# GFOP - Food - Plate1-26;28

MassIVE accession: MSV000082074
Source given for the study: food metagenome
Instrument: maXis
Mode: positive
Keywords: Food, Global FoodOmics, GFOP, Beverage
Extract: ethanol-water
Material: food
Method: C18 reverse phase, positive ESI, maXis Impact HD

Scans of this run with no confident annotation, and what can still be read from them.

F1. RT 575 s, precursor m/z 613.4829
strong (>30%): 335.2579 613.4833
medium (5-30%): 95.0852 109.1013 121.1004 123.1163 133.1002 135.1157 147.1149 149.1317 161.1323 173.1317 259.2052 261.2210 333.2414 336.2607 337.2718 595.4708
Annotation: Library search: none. No confident formula. Neutral losses: H2O to 595.4708. By mass alone: 173.1317 C13H17+, 161.1323 C12H17+, 149.1317 C11H17+, 135.1157 C10H15+, 133.1002 C10H13+, 123.1163 C9H15+, 121.1004 C9H13+, 109.1013 C8H13+, 95.0852 C7H11+.

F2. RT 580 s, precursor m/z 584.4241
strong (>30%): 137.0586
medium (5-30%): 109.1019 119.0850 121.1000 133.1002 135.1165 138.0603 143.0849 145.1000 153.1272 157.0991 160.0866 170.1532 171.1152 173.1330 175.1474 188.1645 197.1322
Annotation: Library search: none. No confident formula. By mass alone: 171.1152 C13H15+, 170.1532 C10H20NO+, 153.1272 C10H17O+, 145.1000 C11H13+, 143.0849 C11H11+, 135.1165 C10H15+, 133.1002 C10H13+, 121.1000 C9H13+, 119.0850 C9H11+.

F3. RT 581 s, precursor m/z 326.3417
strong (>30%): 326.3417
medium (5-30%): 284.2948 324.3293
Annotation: Composition C21H44NO+; not identified further. This scan alone may not settle the call.

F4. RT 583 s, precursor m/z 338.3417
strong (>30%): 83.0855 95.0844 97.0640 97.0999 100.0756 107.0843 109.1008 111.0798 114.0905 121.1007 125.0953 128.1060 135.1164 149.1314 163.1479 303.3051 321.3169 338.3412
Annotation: Ion C22H44NO+, likely [M+H]+ of C22H43NO; structure open. Class: Fatty Acyls. Confidence 0.96.
Fragment ions: 83.0855 C6H11+; 95.0844 C7H11+; 97.0640 C6H9O+; 97.0999 C7H13+; 100.0756 C5H10NO+; 107.0843 C8H11+; 109.1008 C8H13+; 111.0798 C7H11O+; 114.0905 C6H12NO+; 121.1007 C9H13+; 125.0953 C8H13O+; 128.1060 C7H14NO+; 135.1164 C10H15+; 149.1314 C11H17+ (C11H27NO lost); 163.1479 C12H19+ (C10H25NO lost); 338.3412 C22H44NO+ precursor

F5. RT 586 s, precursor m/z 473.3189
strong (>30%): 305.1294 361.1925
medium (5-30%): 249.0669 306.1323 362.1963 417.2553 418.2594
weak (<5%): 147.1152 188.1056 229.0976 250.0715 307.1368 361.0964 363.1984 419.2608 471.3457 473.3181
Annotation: Ion C29H46O3P+, likely [M+H]+ of C29H45O3P; structure open.

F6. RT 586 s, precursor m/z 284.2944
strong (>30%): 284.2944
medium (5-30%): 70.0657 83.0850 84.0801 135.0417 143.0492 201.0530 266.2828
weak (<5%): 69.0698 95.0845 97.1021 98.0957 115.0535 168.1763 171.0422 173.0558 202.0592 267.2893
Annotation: Ion C18H38NO+, likely [M+H]+ of C18H37NO; structure open. Confidence 0.85.
Fragment ions: 69.0698 C5H9+; 70.0657 C4H8N+; 83.0850 C6H11+; 84.0801 C5H10N+; 95.0845 C7H11+ (C11H27NO lost); 98.0957 C6H12N+ (C12H26O lost); 266.2828 C18H36N+ (H2O lost); 284.2944 C18H38NO+ precursor

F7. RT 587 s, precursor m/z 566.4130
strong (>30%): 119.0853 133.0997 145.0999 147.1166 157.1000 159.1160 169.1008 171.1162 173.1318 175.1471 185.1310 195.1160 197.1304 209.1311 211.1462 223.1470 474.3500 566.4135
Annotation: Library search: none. No confident formula. By mass alone: 173.1318 C13H17+, 171.1162 C13H15+, 169.1008 C13H13+, 159.1160 C12H15+, 157.1000 C12H13+, 147.1166 C11H15+, 145.0999 C11H13+, 119.0853 C9H11+.

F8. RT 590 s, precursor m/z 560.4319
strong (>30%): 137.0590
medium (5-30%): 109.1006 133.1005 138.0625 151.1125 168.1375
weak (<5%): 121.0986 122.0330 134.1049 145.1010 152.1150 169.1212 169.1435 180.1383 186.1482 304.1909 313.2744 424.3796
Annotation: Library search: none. No confident formula. By mass alone: 168.1375 C10H18NO+, 133.1005 C10H13+, 109.1006 C8H13+.

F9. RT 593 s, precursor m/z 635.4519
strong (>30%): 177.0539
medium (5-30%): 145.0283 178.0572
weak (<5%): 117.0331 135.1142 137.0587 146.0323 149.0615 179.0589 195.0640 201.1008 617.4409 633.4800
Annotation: Tentatively COc1cc(C=CC(=O)OCCCCCCCCCCCCCCCCCCCCCCCC(=O)OCC(O)CO)ccc1O or a related isomer (C37H62O8, [M+H]+). Class: Cinnamic acids and derivatives. Confidence 0.52.
Possible structures for C37H62O8 [M+H]+ (probability): COc1cc(C=CC(=O)OCCCCCCCCCCCCCCCCCCCCCCCC(=O)OCC(O)CO)ccc1O, p=0.24; COc1cc(C=CC(=O)OCC(O)COC(=O)CCCCCCCCCCCCCCCCCCCCCCCO)ccc1O (in silico), p=0.03; none of these, p=0.73
Fragment ions: 145.0283 C9H5O2+; 177.0539 C10H9O3+

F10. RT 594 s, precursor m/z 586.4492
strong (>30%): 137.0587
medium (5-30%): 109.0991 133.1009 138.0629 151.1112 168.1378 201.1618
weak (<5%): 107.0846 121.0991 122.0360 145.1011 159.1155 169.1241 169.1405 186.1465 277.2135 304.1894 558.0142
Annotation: Best ion formula, uncertain: C36H60NO5+. This scan alone may not settle the call. Confidence 0.64.
Fragment ions: 107.0846 C8H11+; 133.1009 C10H13+; 137.0587 C8H9O2+; 145.1011 C11H13+; 151.1112 C10H15O+; 168.1378 C10H18NO+; 201.1618 C15H21+

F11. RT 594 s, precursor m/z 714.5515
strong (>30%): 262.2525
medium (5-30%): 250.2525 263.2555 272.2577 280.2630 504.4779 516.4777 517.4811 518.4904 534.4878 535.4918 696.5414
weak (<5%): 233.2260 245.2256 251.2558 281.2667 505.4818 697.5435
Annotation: A weak lead: HexCer 34:2;O3, C40H75NO9, [M+H]+. Confidence 0.53.
Fragment ions: 250.2525 C17H32N+; 262.2525 C18H32N+; 272.2577 C16H34NO2+; 280.2630 C18H34NO+; 518.4904 C34H64NO2+ (C6H12O7 lost)

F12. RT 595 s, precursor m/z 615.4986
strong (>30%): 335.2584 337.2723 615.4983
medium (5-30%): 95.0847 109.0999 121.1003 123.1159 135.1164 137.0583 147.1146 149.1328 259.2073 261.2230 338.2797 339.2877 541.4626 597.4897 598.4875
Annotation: Best ion formula, uncertain: C39H67O5+.

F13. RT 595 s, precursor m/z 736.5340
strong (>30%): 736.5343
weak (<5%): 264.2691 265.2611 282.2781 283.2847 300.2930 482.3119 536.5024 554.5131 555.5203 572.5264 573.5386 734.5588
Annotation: Best ion formula, uncertain: C42H74NO9+. This scan alone may not settle the call. Confidence 0.70.
Fragment ions: 282.2781 C18H36NO+; 536.5024 C34H66NO3+; 554.5131 C34H68NO4+ (C8H6O5 lost); 736.5343 C42H74NO9+ precursor

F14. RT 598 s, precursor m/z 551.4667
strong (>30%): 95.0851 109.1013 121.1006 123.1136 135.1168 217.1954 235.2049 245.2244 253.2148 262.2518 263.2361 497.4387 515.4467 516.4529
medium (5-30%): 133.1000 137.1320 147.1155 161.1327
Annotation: Best ion formula, uncertain: C34H63O5+. Confidence 0.80.
Fragment ions: 95.0851 C7H11+; 109.1013 C8H13+; 121.1006 C9H13+; 133.1000 C10H13+; 135.1168 C10H15+; 137.1320 C10H17+; 147.1155 C11H15+; 235.2049 C16H27O+; 245.2244 C18H29+; 253.2148 C16H29O2+; 263.2361 C18H31O+

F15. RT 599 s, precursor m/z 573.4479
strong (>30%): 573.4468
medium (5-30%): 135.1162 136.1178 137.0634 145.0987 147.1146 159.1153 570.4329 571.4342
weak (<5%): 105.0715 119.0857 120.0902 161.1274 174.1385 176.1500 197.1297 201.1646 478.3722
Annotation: Best ion formula, uncertain: C34H62NaO5+. This ion alone may not settle the call.
